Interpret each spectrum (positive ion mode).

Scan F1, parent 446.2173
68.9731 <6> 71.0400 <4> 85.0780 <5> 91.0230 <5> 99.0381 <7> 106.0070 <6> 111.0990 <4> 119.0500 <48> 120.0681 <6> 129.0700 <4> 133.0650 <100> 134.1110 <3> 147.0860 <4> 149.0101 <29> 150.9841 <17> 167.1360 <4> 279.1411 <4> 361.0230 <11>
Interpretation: Best ion formula, uncertain: C24H32NO7+. RT = 10.2 min.
Annotated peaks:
  129.0700 C10H9+
  133.0650 C9H9O+

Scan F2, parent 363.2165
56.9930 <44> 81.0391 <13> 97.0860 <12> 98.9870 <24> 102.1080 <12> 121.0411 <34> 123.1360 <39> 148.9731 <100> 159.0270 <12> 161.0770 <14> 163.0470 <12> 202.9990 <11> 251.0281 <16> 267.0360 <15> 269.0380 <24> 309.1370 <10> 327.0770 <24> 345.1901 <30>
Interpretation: Ion formula C21H31O5+; adduct and structure open. This scan alone may not settle the call. RT = 10.2 min

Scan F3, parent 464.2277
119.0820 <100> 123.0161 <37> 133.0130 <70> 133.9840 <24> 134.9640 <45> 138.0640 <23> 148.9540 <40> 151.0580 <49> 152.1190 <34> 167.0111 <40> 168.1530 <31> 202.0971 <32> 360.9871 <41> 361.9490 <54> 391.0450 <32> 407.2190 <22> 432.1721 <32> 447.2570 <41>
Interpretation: Ion formula C24H34NO8+; adduct and structure open. This scan alone may not settle the call. Much of the strong signal is not assigned to this ion. RT = 10.2 min

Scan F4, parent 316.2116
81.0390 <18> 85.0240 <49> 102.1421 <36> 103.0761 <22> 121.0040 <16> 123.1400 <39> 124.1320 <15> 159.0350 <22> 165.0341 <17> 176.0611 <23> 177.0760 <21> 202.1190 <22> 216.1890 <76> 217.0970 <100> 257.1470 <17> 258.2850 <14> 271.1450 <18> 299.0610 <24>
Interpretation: Best ion formula, uncertain: C16H30NO5+. Much of the strong signal is not assigned to this ion. RT = 10.2 min

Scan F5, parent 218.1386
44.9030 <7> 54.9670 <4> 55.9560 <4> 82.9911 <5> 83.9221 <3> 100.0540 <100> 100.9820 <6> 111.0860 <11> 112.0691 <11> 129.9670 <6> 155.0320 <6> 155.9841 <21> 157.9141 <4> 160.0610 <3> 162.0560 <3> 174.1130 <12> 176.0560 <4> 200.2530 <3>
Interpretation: Best ion formula, uncertain: C10H20NO4+. Much of the strong signal is not assigned to this ion. RT = 10.2 min

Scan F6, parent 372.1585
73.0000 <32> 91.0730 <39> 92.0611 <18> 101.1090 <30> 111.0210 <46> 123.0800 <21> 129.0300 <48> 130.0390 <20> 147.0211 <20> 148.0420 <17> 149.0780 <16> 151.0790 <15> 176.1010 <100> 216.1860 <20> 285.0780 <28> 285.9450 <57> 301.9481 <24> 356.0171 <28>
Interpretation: Unknown. RT = 10.2 min

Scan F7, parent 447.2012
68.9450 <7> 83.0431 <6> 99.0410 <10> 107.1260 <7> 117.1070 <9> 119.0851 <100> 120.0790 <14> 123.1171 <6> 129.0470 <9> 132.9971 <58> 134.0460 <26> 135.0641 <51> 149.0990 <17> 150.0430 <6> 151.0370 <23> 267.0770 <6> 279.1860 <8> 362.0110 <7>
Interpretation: No confident match or formula. RT = 10.2 min

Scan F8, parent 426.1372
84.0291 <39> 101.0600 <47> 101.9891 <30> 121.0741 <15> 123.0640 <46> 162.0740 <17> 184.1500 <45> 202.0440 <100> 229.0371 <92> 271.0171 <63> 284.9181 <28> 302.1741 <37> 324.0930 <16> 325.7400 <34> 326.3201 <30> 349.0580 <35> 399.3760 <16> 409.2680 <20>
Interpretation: Not annotated. RT = 10.2 min

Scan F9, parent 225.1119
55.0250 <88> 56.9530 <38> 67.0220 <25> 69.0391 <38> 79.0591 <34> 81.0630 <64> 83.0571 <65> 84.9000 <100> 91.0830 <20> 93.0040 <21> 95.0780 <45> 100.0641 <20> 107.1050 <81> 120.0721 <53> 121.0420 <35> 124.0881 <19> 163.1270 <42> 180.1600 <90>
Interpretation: Ion formula C12H17O4+; adduct and structure open. This scan alone may not settle the call. Much of the strong signal is not assigned to this ion. RT = 10.2 min

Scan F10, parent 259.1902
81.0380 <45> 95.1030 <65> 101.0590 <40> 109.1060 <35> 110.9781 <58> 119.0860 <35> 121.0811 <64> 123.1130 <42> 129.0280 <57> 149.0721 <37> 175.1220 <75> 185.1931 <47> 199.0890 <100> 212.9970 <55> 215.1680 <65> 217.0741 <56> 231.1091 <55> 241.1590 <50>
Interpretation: Best ion formula, uncertain: C14H27O4+. Much of the strong signal is not assigned to this ion. RT = 10.2 min

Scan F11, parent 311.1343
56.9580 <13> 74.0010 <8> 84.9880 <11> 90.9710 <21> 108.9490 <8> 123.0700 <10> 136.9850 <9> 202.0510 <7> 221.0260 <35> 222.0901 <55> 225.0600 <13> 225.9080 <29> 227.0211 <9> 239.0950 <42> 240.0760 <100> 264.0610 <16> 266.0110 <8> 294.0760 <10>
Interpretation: Reads as siloxane background ion. This scan alone may not settle the call. RT = 10.2 min

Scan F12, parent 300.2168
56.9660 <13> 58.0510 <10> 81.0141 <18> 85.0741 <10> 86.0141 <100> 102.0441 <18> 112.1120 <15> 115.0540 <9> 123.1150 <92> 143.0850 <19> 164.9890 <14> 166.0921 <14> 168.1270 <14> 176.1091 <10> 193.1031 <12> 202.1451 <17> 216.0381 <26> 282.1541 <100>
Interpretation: Best ion formula, uncertain: C16H30NO4+. Much of the strong signal is not assigned to this ion. RT = 10.2 min

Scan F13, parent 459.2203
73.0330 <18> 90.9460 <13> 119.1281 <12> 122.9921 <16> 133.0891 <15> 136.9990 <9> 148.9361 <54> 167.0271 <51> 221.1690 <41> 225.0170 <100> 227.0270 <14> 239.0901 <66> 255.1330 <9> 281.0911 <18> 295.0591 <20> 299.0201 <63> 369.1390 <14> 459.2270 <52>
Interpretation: Reads as siloxane background ion. This scan alone may not settle the call. RT = 10.2 min

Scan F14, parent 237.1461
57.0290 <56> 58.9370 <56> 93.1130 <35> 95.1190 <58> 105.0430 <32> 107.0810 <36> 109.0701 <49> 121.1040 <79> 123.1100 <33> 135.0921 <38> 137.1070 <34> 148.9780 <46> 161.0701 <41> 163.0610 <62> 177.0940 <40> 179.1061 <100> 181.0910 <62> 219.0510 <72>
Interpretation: No confident match or formula. RT = 10.2 min

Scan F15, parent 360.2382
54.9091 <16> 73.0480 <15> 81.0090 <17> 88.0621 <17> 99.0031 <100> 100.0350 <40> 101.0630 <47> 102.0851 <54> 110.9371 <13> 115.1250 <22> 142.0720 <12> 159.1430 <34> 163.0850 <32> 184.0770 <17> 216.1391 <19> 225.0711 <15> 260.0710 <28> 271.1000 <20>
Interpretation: No confident match or formula. RT = 10.2 min

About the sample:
Organism or sample type: Homo sapiens
Mass spectrometer: Orbitrap Eclipse
Sample: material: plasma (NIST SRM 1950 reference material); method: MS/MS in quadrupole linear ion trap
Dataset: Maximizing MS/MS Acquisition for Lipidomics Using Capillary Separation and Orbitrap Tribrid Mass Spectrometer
